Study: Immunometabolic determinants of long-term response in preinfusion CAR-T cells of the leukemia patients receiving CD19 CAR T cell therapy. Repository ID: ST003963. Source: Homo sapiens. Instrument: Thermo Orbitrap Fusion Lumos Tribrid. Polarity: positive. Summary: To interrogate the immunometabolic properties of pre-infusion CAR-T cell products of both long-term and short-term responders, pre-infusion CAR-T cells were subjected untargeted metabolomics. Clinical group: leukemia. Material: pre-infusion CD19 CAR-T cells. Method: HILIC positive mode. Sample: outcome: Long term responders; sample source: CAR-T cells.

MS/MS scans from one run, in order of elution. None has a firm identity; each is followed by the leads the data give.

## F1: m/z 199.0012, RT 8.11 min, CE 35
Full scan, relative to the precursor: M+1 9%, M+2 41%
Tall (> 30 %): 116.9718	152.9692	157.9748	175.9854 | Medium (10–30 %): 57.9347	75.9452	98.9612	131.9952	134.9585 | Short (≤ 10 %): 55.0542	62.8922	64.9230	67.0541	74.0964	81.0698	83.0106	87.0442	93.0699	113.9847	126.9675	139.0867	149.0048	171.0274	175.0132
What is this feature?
Likely inorganic or metal-containing ion. Estimated probability 0.80.

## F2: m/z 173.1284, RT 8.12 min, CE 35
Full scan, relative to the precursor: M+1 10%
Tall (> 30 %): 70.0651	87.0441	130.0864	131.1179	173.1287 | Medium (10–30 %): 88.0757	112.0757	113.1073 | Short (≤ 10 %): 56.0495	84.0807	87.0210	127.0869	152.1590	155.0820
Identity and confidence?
Tentatively 1-[4-(2-hydroxyethyl)piperazin-1-yl]ethanone, CC(=O)N1CCN(CCO)CC1 or a related isomer (C8H16N2O2, [M+H]+). Estimated probability 0.51.
Ranked candidates for C8H16N2O2 [M+H]+: 1-[4-(2-hydroxyethyl)piperazin-1-yl]ethanone, CC(=O)N1CCN(CCO)CC1: 0.40; 2-piperazin-1-ylethyl acetate, CC(=O)OCCN1CCNCC1: 0.11; none of these: 0.49
Peaks: 173.1287 = precursor; 131.1179 = C6H15N2O+ (loss of C2H2O); 130.0864 = C6H12NO2+ (loss of C2H5N); 127.0869 = C6H11N2O+ (loss of C2H6O); 113.1073 = C6H13N2+ (loss of C2H4O2); 112.0757 = C6H10NO+ (loss of C2H7NO); 88.0757 = C4H10NO+ (loss of C4H7NO); 87.0441 = C4H7O2+ (loss of C4H10N2); 84.0807 = C5H10N+ (loss of C3H7NO2); 70.0651 = C4H8N+; 56.0495 = C3H6N+

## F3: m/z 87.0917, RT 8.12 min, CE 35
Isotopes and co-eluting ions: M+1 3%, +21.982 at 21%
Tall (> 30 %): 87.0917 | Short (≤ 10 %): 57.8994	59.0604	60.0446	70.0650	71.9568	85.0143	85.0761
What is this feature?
Likely Piperazine, C1CNCCN1 (C4H10N2, [M+H]+). Estimated probability 0.78.
Ranked candidates for C4H10N2 [M+H]+: Piperazine, C1CNCCN1: 0.78; none of these: 0.22
Peaks: 87.0917 = precursor; 70.0650 = C4H8N+ (loss of NH3); 59.0604 = C2H7N2+ (loss of C2H4)

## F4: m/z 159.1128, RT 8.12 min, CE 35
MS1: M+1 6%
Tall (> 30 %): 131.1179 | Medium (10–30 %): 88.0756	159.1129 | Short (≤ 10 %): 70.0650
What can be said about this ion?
Likely 4-(2-hydroxyethyl)piperazine-1-carbaldehyde, O=CN1CCN(CCO)CC1 (C7H14N2O2, [M+H]+). Class: Diazinanes. Estimated probability 0.74.
Ranked candidates for C7H14N2O2 [M+H]+: 4-(2-hydroxyethyl)piperazine-1-carbaldehyde, O=CN1CCN(CCO)CC1: 0.74; 1-(2-hydroxyethyl)-3-methylpiperazin-2-one, CC1NCCN(CCO)C1=O: 0.03; none of these: 0.23
Peaks: 159.1129 = precursor; 131.1179 = C6H15N2O+ (loss of CO); 88.0756 = C4H10NO+ (loss of C3H5NO); 70.0650 = C4H8N+ (loss of C3H7NO2)

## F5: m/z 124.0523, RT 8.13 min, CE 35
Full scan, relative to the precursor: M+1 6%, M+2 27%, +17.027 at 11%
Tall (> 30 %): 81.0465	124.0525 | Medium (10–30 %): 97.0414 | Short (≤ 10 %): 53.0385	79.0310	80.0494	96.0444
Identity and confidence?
Neutral losses: HCN to 97.0414, HNCO to 81.0465. Low-mass fragments fit 96.0444 C5H6NO+, 80.0494 C5H6N+, 53.0385 C4H5+. No formula scored well. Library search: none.

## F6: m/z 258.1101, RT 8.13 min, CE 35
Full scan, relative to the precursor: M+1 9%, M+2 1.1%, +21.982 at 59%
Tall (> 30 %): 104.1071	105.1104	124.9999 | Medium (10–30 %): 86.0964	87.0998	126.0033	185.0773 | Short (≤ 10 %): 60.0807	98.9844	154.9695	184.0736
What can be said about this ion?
The ion is C8H21NO6P+.

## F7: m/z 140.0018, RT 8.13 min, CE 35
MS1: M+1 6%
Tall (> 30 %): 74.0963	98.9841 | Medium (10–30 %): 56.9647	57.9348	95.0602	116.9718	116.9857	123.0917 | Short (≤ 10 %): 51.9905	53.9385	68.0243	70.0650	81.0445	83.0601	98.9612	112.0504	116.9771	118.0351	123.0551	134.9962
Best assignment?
Likely inorganic or metal-containing ion. Estimated probability 0.80.

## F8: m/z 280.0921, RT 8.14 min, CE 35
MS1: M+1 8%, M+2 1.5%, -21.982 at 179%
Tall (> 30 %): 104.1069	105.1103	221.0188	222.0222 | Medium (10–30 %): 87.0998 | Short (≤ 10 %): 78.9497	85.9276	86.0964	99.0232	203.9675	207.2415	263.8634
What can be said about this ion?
The ion is C8H20NNaO6P+. Some main peaks are unassigned, so the spectrum may be mixed.

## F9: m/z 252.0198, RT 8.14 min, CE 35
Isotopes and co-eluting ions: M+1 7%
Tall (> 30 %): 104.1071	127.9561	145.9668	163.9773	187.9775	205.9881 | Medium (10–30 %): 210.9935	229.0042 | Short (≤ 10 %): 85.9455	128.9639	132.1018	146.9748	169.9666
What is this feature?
Likely inorganic or metal-containing ion. Estimated probability 0.80.

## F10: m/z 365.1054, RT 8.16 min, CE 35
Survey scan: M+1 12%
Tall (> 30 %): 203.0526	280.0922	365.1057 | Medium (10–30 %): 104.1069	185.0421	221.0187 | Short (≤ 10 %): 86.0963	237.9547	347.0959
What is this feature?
Likely formula C12H22O11 ([M+Na]+, ion C12H22NaO11+). Estimated probability 0.76.
Peaks: 365.1057 = precursor; 347.0959 = C12H20NaO10+ (loss of H2O); 203.0526 = C6H12NaO6+; 185.0421 = C6H10NaO5+

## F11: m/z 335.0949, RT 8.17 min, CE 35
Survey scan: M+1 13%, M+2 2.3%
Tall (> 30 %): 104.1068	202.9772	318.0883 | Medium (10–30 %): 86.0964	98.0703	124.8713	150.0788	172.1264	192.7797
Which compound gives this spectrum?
Low-mass fragments fit 104.1068 C5H14NO+, 86.0964 C5H12N+. Often a marker: 104.1068 (choline), 86.0964 (leucine or isoleucine immonium); isomers are possible. No formula scored well. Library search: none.

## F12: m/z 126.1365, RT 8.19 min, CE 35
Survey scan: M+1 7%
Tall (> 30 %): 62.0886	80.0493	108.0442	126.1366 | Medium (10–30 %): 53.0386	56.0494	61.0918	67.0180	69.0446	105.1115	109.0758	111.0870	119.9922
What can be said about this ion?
No formula scored well. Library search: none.

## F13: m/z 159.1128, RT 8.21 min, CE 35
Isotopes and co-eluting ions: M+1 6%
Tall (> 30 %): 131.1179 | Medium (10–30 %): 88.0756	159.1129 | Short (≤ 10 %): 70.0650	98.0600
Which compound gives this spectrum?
Likely 4-(2-hydroxyethyl)piperazine-1-carbaldehyde, O=CN1CCN(CCO)CC1 (C7H14N2O2, [M+H]+). Class: Diazinanes. Estimated probability 0.74.
Ranked candidates for C7H14N2O2 [M+H]+: 4-(2-hydroxyethyl)piperazine-1-carbaldehyde, O=CN1CCN(CCO)CC1: 0.74; 1-(2-hydroxyethyl)-3-methylpiperazin-2-one, CC1NCCN(CCO)C1=O: 0.03; none of these: 0.23
Peaks: 159.1129 = precursor; 131.1179 = C6H15N2O+ (loss of CO); 98.0600 = C5H8NO+ (loss of C2H7NO); 88.0756 = C4H10NO+ (loss of C3H5NO); 70.0650 = C4H8N+ (loss of C3H7NO2)

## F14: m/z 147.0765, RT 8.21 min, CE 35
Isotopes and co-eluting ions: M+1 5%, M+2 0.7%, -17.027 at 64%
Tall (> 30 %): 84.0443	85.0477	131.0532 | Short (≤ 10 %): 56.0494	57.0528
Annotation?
The ion is C5H11N2O3+. Some main peaks are unassigned, so the spectrum may be mixed.

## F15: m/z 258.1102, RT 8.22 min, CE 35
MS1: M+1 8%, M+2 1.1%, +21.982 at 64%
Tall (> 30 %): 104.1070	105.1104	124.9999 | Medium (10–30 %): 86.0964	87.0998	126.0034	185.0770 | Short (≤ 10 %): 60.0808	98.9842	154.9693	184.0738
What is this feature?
The ion is C8H21NO6P+.

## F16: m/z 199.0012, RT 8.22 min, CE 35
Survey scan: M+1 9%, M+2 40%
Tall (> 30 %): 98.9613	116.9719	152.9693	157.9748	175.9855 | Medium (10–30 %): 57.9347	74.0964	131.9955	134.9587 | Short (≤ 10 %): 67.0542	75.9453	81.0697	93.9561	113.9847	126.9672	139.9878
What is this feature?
Likely inorganic or metal-containing ion. Estimated probability 0.80.
